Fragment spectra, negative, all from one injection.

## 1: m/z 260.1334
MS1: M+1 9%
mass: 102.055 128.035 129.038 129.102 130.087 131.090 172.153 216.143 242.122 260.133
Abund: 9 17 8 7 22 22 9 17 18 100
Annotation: The ion is C11H19N2O5-. What was isolated is the M+1 isotope of that ion. RT 157 s. Collision energy 57.

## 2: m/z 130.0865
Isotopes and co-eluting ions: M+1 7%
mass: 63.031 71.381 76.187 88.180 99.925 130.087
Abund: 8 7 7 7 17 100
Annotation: Best ion formula, uncertain: C6H12NO2-. A better scan would help confirm this. RT 157 s. Collision energy 57.

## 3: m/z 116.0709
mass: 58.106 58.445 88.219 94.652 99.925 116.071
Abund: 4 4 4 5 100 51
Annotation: The ion is C5H10NO2-. A better scan would help confirm this. The spectrum may be mixed. RT 158 s. Collision energy 57.

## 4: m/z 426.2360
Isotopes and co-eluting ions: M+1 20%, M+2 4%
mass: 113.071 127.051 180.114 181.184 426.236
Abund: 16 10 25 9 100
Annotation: Best ion formula, uncertain: C19H32N5O6-. Confidence 0.67. RT 159 s. Collision energy 57.
Peak assignments: 113.071 C5H9N2O-; 127.051 C5H7N2O2-; 180.114 C9H14N3O-; 426.236 C19H32N5O6- precursor

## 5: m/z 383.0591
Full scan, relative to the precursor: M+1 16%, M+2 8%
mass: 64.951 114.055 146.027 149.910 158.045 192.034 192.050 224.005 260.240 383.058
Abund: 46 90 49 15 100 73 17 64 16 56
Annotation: Best ion formula, uncertain: C12H19N2O8S2-. Confidence 0.83. RT 159 s. Collision energy 57.
Peak assignments: 64.951 HS2-; 114.055 C5H8NO2-; 146.027 C5H8NO2S-; 158.045 C6H8NO4-; 192.034 C6H10NO4S-; 224.005 C6H10NO4S2-; 383.058 C12H19N2O8S2- precursor

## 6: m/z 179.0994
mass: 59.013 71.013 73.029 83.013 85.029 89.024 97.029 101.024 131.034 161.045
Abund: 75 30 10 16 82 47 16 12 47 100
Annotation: Unknown. The spectrum may be mixed. RT 160 s. Collision energy 57.

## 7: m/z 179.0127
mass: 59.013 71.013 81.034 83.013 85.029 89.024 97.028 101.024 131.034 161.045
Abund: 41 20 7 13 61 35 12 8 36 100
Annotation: Unassigned. The spectrum may be mixed. RT 160 s. Collision energy 57.

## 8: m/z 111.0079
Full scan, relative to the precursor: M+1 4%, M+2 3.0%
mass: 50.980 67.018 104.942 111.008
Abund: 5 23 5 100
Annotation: Ion C5H3O3-, likely [M-H]- of C5H4O3; structure open. Confidence 0.81. RT 161 s. Collision energy 57.
Chance of each structure for C5H4O3 [M-H]-: 0.07 3-Furoic acid, O=C(O)c1ccoc1; 0.05 5-oxo-2H-furan-3-carbaldehyde, O=CC1=CC(=O)OC1; 0.88 something else
Peak assignments: 67.018 C4H3O- (CO2 lost); 111.008 C5H3O3- precursor

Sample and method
Mass spectrometer: Thermo Q Exactive HF hybrid Orbitrap
Preparation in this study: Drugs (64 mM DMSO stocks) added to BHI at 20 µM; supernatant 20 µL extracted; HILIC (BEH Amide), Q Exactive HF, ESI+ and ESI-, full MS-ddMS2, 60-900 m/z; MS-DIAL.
Run type: pooled QC
Sample: sample source: bacterial growth media; factor: Pool; chromatography: HILIC; ACQUITY UPLC BEH Amide (150 x 2.1mm,1.7um); material: Media
Title: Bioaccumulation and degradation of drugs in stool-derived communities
